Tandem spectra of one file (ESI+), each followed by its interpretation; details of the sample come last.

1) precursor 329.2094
57.070 [422] C4H9+ / 71.086 [325] C5H11+ / 81.070 [483] C6H9+ / 83.086 [320] C6H11+
95.086 [359] C7H11+ / 97.101 [522] C7H13+ / 98.984 [355] / 109.101 [570] C8H13+
282.279 [840] / 329.209 [10000] C19H30NaO3+ precursor
ID: Ion formula C19H30NaO3+; adduct and structure open. This ion alone may not settle the call. RT = 6.0 min

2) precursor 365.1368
57.070 [2108] C4H9+ / 71.086 [2900] C5H11+ / 89.060 [3000] / 90.977 [1781]
109.102 [829] C8H13+ / 133.086 [878] / 149.024 [7876] C8H5O3+ / 151.097 [1613] C6H15O4+
219.066 [1340] C12H11O4+ / 365.137 [10000] C20H22NaO5+ precursor
ID: Tentatively Di(propylene glycol) dibenzoate, CC(COCC(C)OC(=O)c1ccccc1)OC(=O)c1ccccc1 or a related isomer (C20H22O5, [M+Na]+). This ion alone may not settle the call. RT = 6.0 min

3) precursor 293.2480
57.070 [1687] C4H9+ / 59.050 [2673] C3H7O+ / 67.055 [5381] C5H7+ / 71.086 [2196] C5H11+
81.070 [7769] C6H9+ / 90.977 [10000] / 95.086 [8169] C7H11+ / 109.101 [3982] C8H13+
123.117 [2529] C9H15+ / 158.964 [4895]
ID: Ion formula C19H33O2+; adduct and structure open. RT = 6.0 min

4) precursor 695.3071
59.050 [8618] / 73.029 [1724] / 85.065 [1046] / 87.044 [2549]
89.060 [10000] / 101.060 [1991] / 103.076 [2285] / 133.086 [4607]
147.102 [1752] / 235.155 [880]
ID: Formula candidates: C38H47O12+ (score 0.71, explains 80%). If right, neutral C38H46O12, [M+H]+. If C38H47O12+: fragment formulas: 235.155 C11H23O5+, 147.102 C7H15O3+, 133.086 C6H13O3+, 103.076 C5H11O2+, 101.060 C5H9O2+, 89.060 C4H9O2+, 87.044 C4H7O2+, 85.065 C5H9O+, 73.029 C3H5O2+, 59.050 C3H7O+. RT = 6.0 min

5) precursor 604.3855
87.044 [4729] C4H7O2+ / 121.065 [1779] C8H9O+ / 163.076 [1212] C10H11O2+ / 177.128 [10000] C12H17O+ (*Cc1cc(C)c(O)c(C(C)(C)C)c1)
178.131 [1268] / 207.102 [5210] C12H15O3+ / 208.105 [586] / 219.139 [502] C14H19O2+ (*C(=O)CCc1cc(C)c(O)c(C(C)(C)C)c1)
263.165 [5391] C16H23O3+ (*CCOC(=O)CCc1cc(C)c(O)c(C(C)(C)C)c1) / 264.168 [862]
ID: [M+NH4]+ of C34H50O8, probably Cc1cc(CCC(=O)OCCOCCOCCOC(=O)CCc2cc(C)c(O)c(C(C)(C)C)c2)cc(C(C)(C)C)c1O. Class: Benzene and substituted derivatives. RT = 6.0 min.
Structure candidates for C34H50O8 [M+NH4]+, most likely first: Cc1cc(CCC(=O)OCCOCCOCCOC(=O)CCc2cc(C)c(O)c(C(C)(C)C)c2)cc(C(C)(C)C)c1O: 0.85 | something else: 0.15

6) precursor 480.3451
57.070 [2277] C4H9+ / 86.097 [1522] C5H12N+ / 89.060 [5479] / 104.107 [2029] C5H14NO+
133.086 [3623] / 283.176 [1808] / 308.332 [10000] C21H42N+ / 309.335 [3376]
326.342 [4429] C21H44NO+ / 480.343 [1467] C24H51NO6P+ precursor
ID: Likely formula C24H50NO6P ([M+H]+, ion C24H51NO6P+). RT = 6.0 min

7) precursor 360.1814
58.066 [1504] / 91.054 [3271] C7H7+ / 105.034 [3862] C7H5O+ / 163.076 [10000] C10H11O2+
164.079 [1198] / 268.300 [1356]
ID: [M+NH4]+ of C20H22O5; best candidate, uncertain: Di(propylene glycol) dibenzoate, CC(COCC(C)OC(=O)c1ccccc1)OC(=O)c1ccccc1. RT = 6.0 min.
Structure candidates for C20H22O5 [M+NH4]+, most likely first: Di(propylene glycol) dibenzoate, CC(COCC(C)OC(=O)c1ccccc1)OC(=O)c1ccccc1: 0.61 | 2-(2-benzoyloxypropoxy)propyl benzoate, CC(COC(=O)c1ccccc1)OCC(C)OC(=O)c1ccccc1: 0.14 | 2-(1-benzoyloxypropan-2-yloxy)propyl benzoate, CC(COC(=O)c1ccccc1)OC(C)COC(=O)c1ccccc1: 0.06 | 3-(3-benzoyloxypropoxy)propyl benzoate, O=C(OCCCOCCCOC(=O)c1ccccc1)c1ccccc1: 0.04 | something else: 0.15

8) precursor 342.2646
55.018 [963] C3H3O+ / 55.055 [662] C4H7+ / 81.070 [590] C6H9+ / 95.086 [574] C7H11+
105.034 [6704] C7H5O+ / 125.096 [3320] C8H13O+ / 151.112 [896] C10H15O+ / 163.076 [10000] C10H11O2+
164.079 [856] / 275.201 [872] C18H27O2+
ID: A weak lead: FA 18:3;O2 methyl ester, C19H32O4, [M+NH4]+. RT = 6.0 min

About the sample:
Organism or sample type: Mus musculus
Acquired on: Q Exactive
Run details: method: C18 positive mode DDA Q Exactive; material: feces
Title: Maternal Infant Mouse Antibiotics
Accession: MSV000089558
